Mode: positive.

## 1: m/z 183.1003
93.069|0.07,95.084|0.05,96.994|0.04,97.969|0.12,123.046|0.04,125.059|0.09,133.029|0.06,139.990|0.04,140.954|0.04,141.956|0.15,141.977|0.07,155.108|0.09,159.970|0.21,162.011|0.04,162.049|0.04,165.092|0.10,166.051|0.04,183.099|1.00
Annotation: Unknown. RT 87 s.

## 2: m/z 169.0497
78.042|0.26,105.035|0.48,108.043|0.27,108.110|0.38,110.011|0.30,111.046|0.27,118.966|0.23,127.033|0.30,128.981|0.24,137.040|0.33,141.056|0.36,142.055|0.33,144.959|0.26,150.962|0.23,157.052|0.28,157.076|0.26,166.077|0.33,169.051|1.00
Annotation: Tentative composition C8H9O4+. This scan alone may not settle the call. Some main peaks are unassigned, so the spectrum may be mixed. RT 87 s.

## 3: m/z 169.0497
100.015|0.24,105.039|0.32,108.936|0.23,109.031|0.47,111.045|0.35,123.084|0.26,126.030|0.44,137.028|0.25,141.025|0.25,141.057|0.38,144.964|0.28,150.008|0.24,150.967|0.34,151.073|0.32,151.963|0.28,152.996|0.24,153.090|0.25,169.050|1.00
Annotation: Tentative composition C8H9O4+. This scan alone may not settle the call. Some main peaks are unassigned, so the spectrum may be mixed. RT 91 s.

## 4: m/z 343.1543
105.032|0.26 <C7H5O+>,133.087|0.04,163.075|1.00 <C10H11O2+>,164.078|0.14,171.028|0.05 <C7H7O5+>,180.092|0.05,181.054|0.06,183.101|0.25 <C10H15O3+>,183.133|0.05,197.089|0.05,236.006|0.06,244.085|0.05,251.020|0.06,252.029|0.04,285.070|0.05,301.145|0.05 <C18H21O4+ loss of C2H2O>,319.013|0.04,319.062|0.04
Annotation: [M+H]+ of C20H22O5; best candidate, uncertain: Di(propylene glycol) dibenzoate, CC(COCC(C)OC(=O)c1ccccc1)OC(=O)c1ccccc1. RT 88 s.
Candidates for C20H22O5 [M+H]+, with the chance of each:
Di(propylene glycol) dibenzoate, CC(COCC(C)OC(=O)c1ccccc1)OC(=O)c1ccccc1 63%
2-(2-benzoyloxypropoxy)propyl benzoate, CC(COC(=O)c1ccccc1)OCC(C)OC(=O)c1ccccc1 9%
3-(3-benzoyloxypropoxy)propyl benzoate, O=C(OCCCOCCCOC(=O)c1ccccc1)c1ccccc1 6%
not listed 22%

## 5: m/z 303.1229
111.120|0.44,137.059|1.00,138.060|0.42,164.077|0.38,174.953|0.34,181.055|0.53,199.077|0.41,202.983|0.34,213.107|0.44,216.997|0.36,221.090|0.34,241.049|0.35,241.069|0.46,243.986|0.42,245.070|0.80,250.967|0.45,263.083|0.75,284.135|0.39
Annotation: Tentative composition C17H19O5+. Some main peaks are unassigned, so the spectrum may be mixed. RT 86 s.

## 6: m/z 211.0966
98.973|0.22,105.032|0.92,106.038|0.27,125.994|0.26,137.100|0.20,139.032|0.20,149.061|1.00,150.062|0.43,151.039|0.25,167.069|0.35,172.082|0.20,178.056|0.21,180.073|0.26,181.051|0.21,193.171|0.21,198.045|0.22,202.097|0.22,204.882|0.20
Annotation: Tentative composition C11H15O4+. Some main peaks are unassigned, so the spectrum may be mixed. RT 88 s.

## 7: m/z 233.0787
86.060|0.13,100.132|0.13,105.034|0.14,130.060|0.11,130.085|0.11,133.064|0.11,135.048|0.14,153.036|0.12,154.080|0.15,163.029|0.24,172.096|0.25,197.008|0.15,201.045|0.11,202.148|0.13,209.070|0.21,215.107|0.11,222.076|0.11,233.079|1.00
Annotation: Ion formula C11H14NaO4+; adduct and structure open. Another ion of the same compound would help confirm this. Some main peaks are unassigned, so the spectrum may be mixed. RT 90 s.

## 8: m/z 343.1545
105.034|0.25 <C7H5O+>,120.087|0.06,132.161|0.05,135.043|0.06 <C8H7O2+>,137.061|0.05 <C8H9O2+>,163.076|1.00 <C10H11O2+>,164.080|0.10,183.098|0.34,184.103|0.17,211.185|0.06,238.993|0.05,244.088|0.06,252.042|0.07,256.136|0.06,261.076|0.07 <C14H13O5+ loss of C6H10>,273.101|0.05,303.081|0.05,307.241|0.06
Annotation: Likely Di(propylene glycol) dibenzoate, CC(COCC(C)OC(=O)c1ccccc1)OC(=O)c1ccccc1 or a close isomer (C20H22O5, [M+H]+). Class: Benzene and substituted derivatives. RT 89 s.
Candidates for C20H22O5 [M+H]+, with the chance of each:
Di(propylene glycol) dibenzoate, CC(COCC(C)OC(=O)c1ccccc1)OC(=O)c1ccccc1 43%
2-(2-benzoyloxypropoxy)propyl benzoate, CC(COC(=O)c1ccccc1)OCC(C)OC(=O)c1ccccc1 5%
3-(3-benzoyloxypropoxy)propyl benzoate, O=C(OCCCOCCCOC(=O)c1ccccc1)c1ccccc1 5%
not listed 47%

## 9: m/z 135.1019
88.912|0.06,89.060|0.49 <C4H9O2+ loss of C2H6O>,89.124|0.03,90.061|0.05,91.075|0.07 <C4H11O2+ loss of C2H4O>,94.976|0.06,97.991|0.07,98.977|0.07,106.994|0.06,107.050|0.05,109.100|0.04,111.860|0.04,113.960|0.07,115.020|0.05,117.091|0.07 <C6H13O2+ loss of H2O>,118.098|0.07,124.012|0.05,135.102|1.00 <C6H15O3+ precursor>
Annotation: Ion C6H15O3+, likely [M+H]+ of C6H14O3; structure open. RT 85 s.
Candidates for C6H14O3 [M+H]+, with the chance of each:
2-(2-Ethoxyethoxy)ethanol, CCOCCOCCO 17%
not listed 83%

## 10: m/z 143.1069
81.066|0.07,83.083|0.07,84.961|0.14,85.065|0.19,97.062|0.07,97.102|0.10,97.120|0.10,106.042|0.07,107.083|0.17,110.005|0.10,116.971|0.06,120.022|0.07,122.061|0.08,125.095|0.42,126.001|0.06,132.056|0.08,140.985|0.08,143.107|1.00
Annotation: Ion formula C8H15O2+; adduct and structure open. RT 92 s.

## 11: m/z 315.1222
105.033|0.18 <C7H5O+>,122.129|0.05,139.039|0.04 <C7H7O3+>,144.106|0.04,148.813|0.04,149.060|1.00 <C9H9O2+>,150.065|0.09,157.083|0.22,157.114|0.08,163.042|0.04,173.049|0.05,211.067|0.04,212.001|0.04,237.116|0.04,244.906|0.04,281.010|0.04,292.051|0.04,295.114|0.04
Annotation: Tentatively Diethylene glycol dibenzoate, O=C(OCCOCCOC(=O)c1ccccc1)c1ccccc1 or a related isomer (C18H18O5, [M+H]+). RT 86 s.
Candidates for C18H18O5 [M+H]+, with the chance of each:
Diethylene glycol dibenzoate, O=C(OCCOCCOC(=O)c1ccccc1)c1ccccc1 43%
not listed 57%

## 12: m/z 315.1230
95.086|0.05 <C7H11+>,105.034|0.11 <C7H5O+>,143.999|0.05,149.060|1.00 <C9H9O2+>,150.063|0.25,151.089|0.05,157.084|0.31,183.098|0.10,191.010|0.04,193.989|0.05,199.107|0.04,209.110|0.04,215.043|0.04,231.060|0.04,263.007|0.04,287.058|0.05,298.038|0.05,301.108|0.04 <C17H17O5+ loss of CH2>
Annotation: Tentatively Diethylene glycol dibenzoate, O=C(OCCOCCOC(=O)c1ccccc1)c1ccccc1 or a related isomer (C18H18O5, [M+H]+). RT 84 s.
Candidates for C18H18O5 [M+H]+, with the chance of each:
Diethylene glycol dibenzoate, O=C(OCCOCCOC(=O)c1ccccc1)c1ccccc1 43%
not listed 57%

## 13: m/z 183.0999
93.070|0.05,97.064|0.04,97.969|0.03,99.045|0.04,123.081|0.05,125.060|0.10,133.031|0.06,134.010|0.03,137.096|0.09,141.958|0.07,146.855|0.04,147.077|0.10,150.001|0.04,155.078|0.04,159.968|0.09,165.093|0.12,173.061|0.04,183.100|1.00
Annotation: No confident match or formula. RT 90 s.

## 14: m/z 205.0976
105.032|0.05,105.046|0.03,114.067|0.02,118.066|0.05 <C8H8N+ loss of C3H5NO2>,132.082|0.02,144.082|0.05 <C10H10N+ loss of CH3NO2>,146.060|0.30 <C9H8NO+ loss of C2H5NO>,147.062|0.04,159.094|0.06,170.059|0.05,184.038|0.02,187.976|0.03,188.072|1.00 <C11H10NO2+ loss of NH3>,189.073|0.14,189.102|0.04,195.050|0.02,197.084|0.03,205.099|0.15 <C11H13N2O2+ precursor>
Annotation: [M+H]+ of C11H12N2O2; best candidate, uncertain: Tryptophan, NC(Cc1c[nH]c2ccccc12)C(=O)O. Class: Indoles and derivatives. RT 83 s.
Candidates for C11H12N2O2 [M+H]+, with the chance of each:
Tryptophan, NC(Cc1c[nH]c2ccccc12)C(=O)O 50%
not listed 50%

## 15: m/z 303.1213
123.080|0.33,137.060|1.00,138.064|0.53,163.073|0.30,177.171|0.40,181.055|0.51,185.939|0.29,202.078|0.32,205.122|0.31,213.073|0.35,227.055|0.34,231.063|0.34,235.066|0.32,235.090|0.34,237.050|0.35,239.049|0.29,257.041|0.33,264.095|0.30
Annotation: Tentative composition C15H20NaO5+. Some main peaks are unassigned, so the spectrum may be mixed. RT 82 s.

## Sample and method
Organism: Homo sapiens
MS platform: maXis (Bruker Daltonics maXis series)
Preparation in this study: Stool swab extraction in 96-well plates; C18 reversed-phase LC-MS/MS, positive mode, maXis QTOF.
Run details: material: human stool
Data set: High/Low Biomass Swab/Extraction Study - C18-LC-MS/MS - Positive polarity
